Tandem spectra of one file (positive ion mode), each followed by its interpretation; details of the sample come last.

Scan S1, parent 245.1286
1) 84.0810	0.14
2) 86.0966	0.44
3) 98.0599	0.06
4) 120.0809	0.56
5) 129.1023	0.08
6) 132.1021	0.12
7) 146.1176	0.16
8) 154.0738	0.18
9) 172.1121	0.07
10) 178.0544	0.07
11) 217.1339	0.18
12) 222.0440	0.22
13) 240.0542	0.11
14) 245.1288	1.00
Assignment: [M+H]+ of C14H16N2O2; a weak lead is cyclo(L-Phe-D-Pro), O=C1NC(Cc2ccccc2)C(=O)N2CCCC12 or something close to it. Likely class: Carboxylic acids and derivatives. Estimated probability 0.63. Observed at 139 s.
Possible structures for C14H16N2O2 [M+H]+ (probability): cyclo(L-Phe-D-Pro), O=C1NC(Cc2ccccc2)C(=O)N2CCCC12: 0.63; not listed: 0.37
Annotated peaks: m/z 245.1288 C14H17N2O2+ precursor; m/z 217.1339 C13H17N2O+ (loss of CO); m/z 172.1121 C12H14N+ (loss of C2H3NO2); m/z 154.0738 C7H10N2O2+•; m/z 129.1023 C6H13N2O+; m/z 120.0809 C8H10N+; m/z 98.0599 C5H8NO+; m/z 86.0966 C5H12N+; m/z 84.0810 C5H10N+

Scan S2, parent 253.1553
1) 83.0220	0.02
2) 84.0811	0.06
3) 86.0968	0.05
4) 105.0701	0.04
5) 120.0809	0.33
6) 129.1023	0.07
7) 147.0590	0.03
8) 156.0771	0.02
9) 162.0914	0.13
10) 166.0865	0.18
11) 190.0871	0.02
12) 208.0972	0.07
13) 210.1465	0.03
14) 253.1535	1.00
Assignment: [M+NH4]+ of C13H17NO3, probably Phe-C4:0, CCCC(=O)NC(Cc1ccccc1)C(=O)O. Estimated probability 0.74. Observed at 138 s.
Possible structures for C13H17NO3 [M+NH4]+ (probability): Phe-C4:0, CCCC(=O)NC(Cc1ccccc1)C(=O)O: 0.74; not listed: 0.26
Annotated peaks: m/z 253.1535 C13H21N2O3+ precursor; m/z 208.0972 C11H14NO3+ (loss of C2H7N); m/z 190.0871 C11H12NO2+ (loss of C2H9NO); m/z 166.0865 C9H12NO2+ (loss of C4H9NO); m/z 162.0914 C10H12NO+ (loss of C3H9NO2); m/z 129.1023 C6H13N2O+; m/z 120.0809 C8H10N+ phenylalanine immonium; m/z 105.0701 C8H9+; m/z 86.0968 C5H12N+; m/z 84.0811 C5H10N+

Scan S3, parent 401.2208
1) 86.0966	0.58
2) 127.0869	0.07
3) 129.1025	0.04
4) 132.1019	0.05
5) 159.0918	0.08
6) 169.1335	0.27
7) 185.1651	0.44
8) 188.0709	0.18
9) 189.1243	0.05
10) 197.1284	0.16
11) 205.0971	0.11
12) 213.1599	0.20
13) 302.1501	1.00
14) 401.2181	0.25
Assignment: [M+H]+ of C21H28N4O4; a weak lead is CC(C)C(N)C(=O)N1CCCC1C(=O)NC(Cc1c[nH]c2ccccc12)C(=O)O or something close to it. Likely class: Carboxylic acids and derivatives. Estimated probability 0.64. Observed at 152 s.
Possible structures for C21H28N4O4 [M+H]+ (probability): CC(C)C(N)C(=O)N1CCCC1C(=O)NC(Cc1c[nH]c2ccccc12)C(=O)O: 0.64; not listed: 0.36
Annotated peaks: m/z 401.2181 C21H29N4O4+ precursor; m/z 302.1501 C16H20N3O3+ (loss of C5H9NO); m/z 213.1599 C11H21N2O2+; m/z 205.0971 C11H13N2O2+; m/z 197.1284 C10H17N2O2+; m/z 189.1243 C8H17N2O3+; m/z 188.0709 C11H10NO2+; m/z 185.1651 C10H21N2O+; m/z 169.1335 C9H17N2O+; m/z 159.0918 C10H11N2+; m/z 132.1019 C6H14NO2+; m/z 129.1025 C6H13N2O+; m/z 127.0869 C6H11N2O+; m/z 86.0966 C5H12N+

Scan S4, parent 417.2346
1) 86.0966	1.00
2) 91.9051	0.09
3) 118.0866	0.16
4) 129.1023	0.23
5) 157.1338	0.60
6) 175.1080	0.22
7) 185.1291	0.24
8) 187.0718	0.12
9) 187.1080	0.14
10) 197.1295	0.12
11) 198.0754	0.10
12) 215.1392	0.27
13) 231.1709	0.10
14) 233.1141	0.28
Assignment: Tentative composition C18H33N4O7+. Estimated probability 0.62. Observed at 120 s.
Annotated peaks: m/z 233.1141 C9H17N2O5+; m/z 231.1709 C11H23N2O3+; m/z 215.1392 C10H19N2O3+; m/z 198.0754 C9H12NO4+; m/z 197.1295 C10H17N2O2+; m/z 187.1080 C8H15N2O3+; m/z 187.0718 C7H11N2O4+; m/z 185.1291 C9H17N2O2+; m/z 175.1080 C7H15N2O3+; m/z 157.1338 C8H17N2O+; m/z 129.1023 C6H13N2O+; m/z 118.0866 C5H12NO2+; m/z 86.0966 C5H12N+

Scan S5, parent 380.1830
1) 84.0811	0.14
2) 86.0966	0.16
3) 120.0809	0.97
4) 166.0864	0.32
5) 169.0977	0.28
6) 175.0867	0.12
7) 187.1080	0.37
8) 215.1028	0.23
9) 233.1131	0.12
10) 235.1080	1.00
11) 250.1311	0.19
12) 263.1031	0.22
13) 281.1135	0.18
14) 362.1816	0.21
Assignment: Likely formula C18H25N3O6 ([M+H]+, ion C18H26N3O6+). Estimated probability 0.94. Observed at 130 s.
Possible structures for C18H25N3O6 [M+H]+ (probability): Val-Asp-Phe, CC(C)C(N)C(=O)NC(CC(=O)O)C(=O)NC(Cc1ccccc1)C(=O)O: 0.30; not listed: 0.70
Annotated peaks: m/z 281.1135 C13H17N2O5+ (loss of C5H9NO); m/z 263.1031 C13H15N2O4+; m/z 250.1311 C13H18N2O3+•; m/z 235.1080 C12H15N2O3+; m/z 233.1131 C9H17N2O5+; m/z 215.1028 C9H15N2O4+; m/z 187.1080 C8H15N2O3+; m/z 175.0867 C10H11N2O+; m/z 169.0977 C8H13N2O2+; m/z 166.0864 C9H12NO2+; m/z 120.0809 C8H10N+; m/z 86.0966 C5H12N+; m/z 84.0811 C5H10N+

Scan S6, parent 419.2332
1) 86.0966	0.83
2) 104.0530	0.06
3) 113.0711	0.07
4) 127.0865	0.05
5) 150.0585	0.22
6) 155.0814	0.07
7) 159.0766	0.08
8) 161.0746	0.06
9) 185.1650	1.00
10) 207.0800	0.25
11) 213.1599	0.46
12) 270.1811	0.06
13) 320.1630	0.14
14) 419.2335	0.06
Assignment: Likely formula C18H34N4O5S ([M+H]+, ion C18H35N4O5S+). Estimated probability 0.86. Observed at 141 s.
Annotated peaks: m/z 419.2335 C18H35N4O5S+ precursor; m/z 320.1630 C13H26N3O4S+ (loss of C5H9NO); m/z 270.1811 C13H24N3O3+; m/z 213.1599 C11H21N2O2+; m/z 185.1650 C10H21N2O+; m/z 161.0746 C6H13N2OS+; m/z 159.0766 C6H11N2O3+; m/z 155.0814 C7H11N2O2+; m/z 150.0585 C5H12NO2S+; m/z 127.0865 C6H11N2O+; m/z 113.0711 C5H9N2O+; m/z 104.0530 C4H10NS+; m/z 86.0966 C5H12N+

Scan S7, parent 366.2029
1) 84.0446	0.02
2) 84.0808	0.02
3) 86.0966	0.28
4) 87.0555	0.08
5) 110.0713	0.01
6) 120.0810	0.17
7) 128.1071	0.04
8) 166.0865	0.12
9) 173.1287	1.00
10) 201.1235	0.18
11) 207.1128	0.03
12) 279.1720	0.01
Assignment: [M+H]+ of C18H27N3O5; a weak lead is Ser-Leu-Phe, CC(C)CC(NC(=O)C(N)CO)C(=O)NC(Cc1ccccc1)C(=O)O or something close to it. Likely class: Polypeptides. Estimated probability 0.53. Observed at 156 s.
Possible structures for C18H27N3O5 [M+H]+ (probability): Ser-Leu-Phe, CC(C)CC(NC(=O)C(N)CO)C(=O)NC(Cc1ccccc1)C(=O)O: 0.26; Ser-Ile-Phe, CCC(C)C(NC(=O)C(N)CO)C(=O)NC(Cc1ccccc1)C(=O)O: 0.07; not listed: 0.67
Annotated peaks: m/z 201.1235 C9H17N2O3+; m/z 173.1287 C8H17N2O2+; m/z 166.0865 C9H12NO2+; m/z 128.1071 C7H14NO+; m/z 120.0810 C8H10N+; m/z 87.0555 C3H7N2O+; m/z 86.0966 C5H12N+

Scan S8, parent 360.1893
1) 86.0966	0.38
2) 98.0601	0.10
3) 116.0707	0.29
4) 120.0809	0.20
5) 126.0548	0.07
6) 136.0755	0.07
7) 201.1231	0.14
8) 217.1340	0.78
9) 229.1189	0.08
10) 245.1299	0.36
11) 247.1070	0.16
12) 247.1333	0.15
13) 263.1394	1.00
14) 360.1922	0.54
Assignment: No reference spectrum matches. No confident formula. Fragments with one fitting formula: 120.0809 C8H10N+, 116.0707 C5H10NO2+, 86.0966 C5H12N+. Commonly read as 120.0809 (phenylalanine immonium), 86.0966 (leucine or isoleucine immonium), though other structures fit. Observed at 127 s.

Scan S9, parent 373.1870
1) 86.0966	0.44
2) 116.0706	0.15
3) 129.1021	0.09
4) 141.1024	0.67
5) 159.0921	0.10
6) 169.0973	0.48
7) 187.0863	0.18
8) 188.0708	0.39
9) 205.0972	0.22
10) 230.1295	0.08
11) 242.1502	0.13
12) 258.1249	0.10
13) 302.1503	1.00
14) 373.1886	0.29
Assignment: [M+H]+ of C19H24N4O4; probably CC(N)C(=O)N1CCCC1C(=O)NC(Cc1c[nH]c2ccccc12)C(=O)O or a near isomer. Estimated probability 0.73. Observed at 136 s.
Possible structures for C19H24N4O4 [M+H]+ (probability): CC(N)C(=O)N1CCCC1C(=O)NC(Cc1c[nH]c2ccccc12)C(=O)O: 0.73; not listed: 0.27
Annotated peaks: m/z 373.1886 C19H25N4O4+ precursor; m/z 302.1503 C16H20N3O3+ (loss of C3H5NO); m/z 258.1249 C14H16N3O2+; m/z 242.1502 C11H20N3O3+; m/z 230.1295 C13H16N3O+; m/z 205.0972 C11H13N2O2+; m/z 188.0708 C11H10NO2+; m/z 187.0863 C11H11N2O+; m/z 169.0973 C8H13N2O2+; m/z 159.0921 C10H11N2+; m/z 141.1024 C7H13N2O+; m/z 129.1021 C6H13N2O+; m/z 116.0706 C5H10NO2+; m/z 86.0966 C5H12N+

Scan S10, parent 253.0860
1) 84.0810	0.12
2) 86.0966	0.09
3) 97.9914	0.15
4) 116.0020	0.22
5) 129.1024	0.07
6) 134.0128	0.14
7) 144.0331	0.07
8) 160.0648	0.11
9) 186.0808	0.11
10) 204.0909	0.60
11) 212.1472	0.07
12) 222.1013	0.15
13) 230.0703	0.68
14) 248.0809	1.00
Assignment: Probably not a sample metabolite as such: calcium adduct ion, CaC10H17N2O3+. Estimated probability 0.66. Observed at 122 s.

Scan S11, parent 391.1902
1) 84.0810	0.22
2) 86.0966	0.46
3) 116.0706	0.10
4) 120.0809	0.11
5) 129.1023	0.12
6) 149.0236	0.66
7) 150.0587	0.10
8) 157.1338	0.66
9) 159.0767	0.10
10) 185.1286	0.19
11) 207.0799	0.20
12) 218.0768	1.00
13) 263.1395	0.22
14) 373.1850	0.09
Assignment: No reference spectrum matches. No confident formula. Fragments with one fitting formula: 159.0767 C6H11N2O3+, 157.1338 C8H17N2O+, 120.0809 C8H10N+, 116.0706 C5H10NO2+, 86.0966 C5H12N+, 84.0810 C5H10N+. Commonly read as 86.0966 (leucine or isoleucine immonium), 84.0810 (lysine or pipecolate immonium), though other structures fit. Observed at 117 s.

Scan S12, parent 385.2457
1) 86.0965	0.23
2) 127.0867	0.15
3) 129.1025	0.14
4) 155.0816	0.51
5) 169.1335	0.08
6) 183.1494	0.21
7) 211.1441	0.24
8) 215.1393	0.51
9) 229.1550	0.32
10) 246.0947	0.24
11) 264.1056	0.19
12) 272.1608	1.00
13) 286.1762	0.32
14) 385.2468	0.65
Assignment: Likely formula C18H32N4O5 ([M+H]+, ion C18H33N4O5+). Estimated probability 0.80. Observed at 131 s.
Possible structures for C18H32N4O5 [M+H]+ (probability): CCC(C)C(NC(=O)CNC(=O)C1CCCN1C(=O)C(N)C(C)C)C(=O)O (in silico): 0.12; CC(C)CC(NC(=O)CNC(=O)C1CCCN1C(=O)C(N)C(C)C)C(=O)O (in silico): 0.04; not listed: 0.84
Annotated peaks: m/z 385.2468 C18H33N4O5+ precursor; m/z 286.1762 C13H24N3O4+ (loss of C5H9NO); m/z 272.1608 C12H22N3O4+; m/z 229.1550 C11H21N2O3+; m/z 215.1393 C10H19N2O3+; m/z 211.1441 C11H19N2O2+; m/z 183.1494 C10H19N2O+; m/z 169.1335 C9H17N2O+; m/z 155.0816 C7H11N2O2+; m/z 129.1025 C6H13N2O+; m/z 127.0867 C6H11N2O+; m/z 86.0965 C5H12N+

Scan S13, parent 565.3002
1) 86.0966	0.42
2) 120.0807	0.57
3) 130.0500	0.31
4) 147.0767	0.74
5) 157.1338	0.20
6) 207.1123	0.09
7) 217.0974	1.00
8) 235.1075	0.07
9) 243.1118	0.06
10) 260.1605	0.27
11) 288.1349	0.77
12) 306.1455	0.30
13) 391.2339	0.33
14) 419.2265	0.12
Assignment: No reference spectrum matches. No confident formula. Fragments with one fitting formula: 157.1338 C8H17N2O+, 147.0767 C5H11N2O3+, 130.0500 C5H8NO3+, 120.0807 C8H10N+, 86.0966 C5H12N+. Commonly read as 120.0807 (phenylalanine immonium), 86.0966 (leucine or isoleucine immonium), though other structures fit. Observed at 125 s.

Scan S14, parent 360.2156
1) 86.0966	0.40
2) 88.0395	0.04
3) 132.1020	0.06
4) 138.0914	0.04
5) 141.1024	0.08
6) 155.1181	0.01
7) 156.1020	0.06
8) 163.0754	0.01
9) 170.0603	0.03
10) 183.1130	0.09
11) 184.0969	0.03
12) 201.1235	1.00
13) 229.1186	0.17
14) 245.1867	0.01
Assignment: [M+H]+ of C16H29N3O6; a weak lead is Leu-Asp-Ile, CCC(C)C(NC(=O)C(CC(=O)O)NC(=O)C(N)CC(C)C)C(=O)O or something close to it. Estimated probability 0.51. Observed at 144 s.
Possible structures for C16H29N3O6 [M+H]+ (probability): Ile-Asp-Ile, CCC(C)C(N)C(=O)NC(CC(=O)O)C(=O)NC(C(=O)O)C(C)CC: 0.13; Leu-Asp-Ile, CCC(C)C(NC(=O)C(CC(=O)O)NC(=O)C(N)CC(C)C)C(=O)O: 0.08; Ile-Asp-Leu, CCC(C)C(N)C(=O)NC(CC(=O)O)C(=O)NC(CC(C)C)C(=O)O: 0.06; Leu-Asp-Leu, CC(C)CC(N)C(=O)NC(CC(=O)O)C(=O)NC(CC(C)C)C(=O)O: 0.06; not listed: 0.67
Annotated peaks: m/z 229.1186 C10H17N2O4+; m/z 201.1235 C9H17N2O3+; m/z 183.1130 C9H15N2O2+; m/z 156.1020 C8H14NO2+; m/z 141.1024 C7H13N2O+; m/z 132.1020 C6H14NO2+; m/z 86.0966 C5H12N+

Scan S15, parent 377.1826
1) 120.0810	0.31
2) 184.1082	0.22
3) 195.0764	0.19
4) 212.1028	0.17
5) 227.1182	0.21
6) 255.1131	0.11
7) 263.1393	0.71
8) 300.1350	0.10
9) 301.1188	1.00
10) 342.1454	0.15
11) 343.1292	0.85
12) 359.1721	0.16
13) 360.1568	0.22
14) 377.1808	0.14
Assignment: [M+H]+ of C18H24N4O5; a weak lead is Asn-Pro-Phe, NC(=O)CC(N)C(=O)N1CCCC1C(=O)NC(Cc1ccccc1)C(=O)O or something close to it. Estimated probability 0.60. Observed at 119 s.
Possible structures for C18H24N4O5 [M+H]+ (probability): Asn-Pro-Phe, NC(=O)CC(N)C(=O)N1CCCC1C(=O)NC(Cc1ccccc1)C(=O)O: 0.60; not listed: 0.40
Annotated peaks: m/z 377.1808 C18H25N4O5+ precursor; m/z 360.1568 C18H22N3O5+ (loss of NH3); m/z 359.1721 C18H23N4O4+ (loss of H2O); m/z 342.1454 C18H20N3O4+ (loss of H2O + NH3); m/z 301.1188 C16H17N2O4+ (loss of C2H8N2O); m/z 300.1350 C16H18N3O3+ (loss of C2H7NO2); m/z 263.1393 C14H19N2O3+; m/z 255.1131 C15H15N2O2+; m/z 227.1182 C14H15N2O+; m/z 212.1028 C9H14N3O3+; m/z 195.0764 C9H11N2O3+; m/z 184.1082 C8H14N3O2+; m/z 120.0810 C8H10N+

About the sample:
Organism or sample type: Bacillus subtilis
MS platform: Q Exactive
Preparation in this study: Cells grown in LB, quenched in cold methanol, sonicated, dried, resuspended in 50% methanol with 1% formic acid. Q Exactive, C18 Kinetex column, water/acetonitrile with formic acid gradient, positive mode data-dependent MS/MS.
Dataset: Bacillus-Fungus interaction IV
